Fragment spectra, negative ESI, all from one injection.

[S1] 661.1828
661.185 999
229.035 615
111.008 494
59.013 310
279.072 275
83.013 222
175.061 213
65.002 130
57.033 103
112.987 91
Unknown. RT = 7.2 min

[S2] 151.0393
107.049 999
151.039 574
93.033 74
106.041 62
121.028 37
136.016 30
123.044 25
Precursor loses CO2 to 107.049. Fragments with one fitting formula: 106.041 C5H4N3-. RT = 7.1 min

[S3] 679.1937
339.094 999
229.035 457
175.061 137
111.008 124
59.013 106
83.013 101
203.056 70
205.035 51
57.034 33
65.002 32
Ion formula probably C24H39O22-. This ion alone may not settle the call. RT = 7.7 min.
Annotated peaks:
  339.094: C12H19O11-
  229.035: C9H9O7-
  205.035: C7H9O7-
  203.056: C8H11O6-
  175.061: C7H11O5-

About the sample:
Organism: Homo sapiens
MS platform: Thermo Q Exactive HF hybrid Orbitrap
Preparation in this study: Stool polar metabolite extraction at 10 mg/mL; HILIC (SeQuant ZIC-pHILIC) LC-MS/MS on Thermo Q Exactive HF with data-dependent acquisition.
Material: feces
Clinical group: not peanut allergic (tolerant)
Time: infancy
Sample: chromatography: HILIC; SeQuant ZIC-pHILIC (150 x 2.1 mm,5um); allergic infant: Tolerant infant
Data set: Stool global metabolite levels in peanut allergy (Part 2)
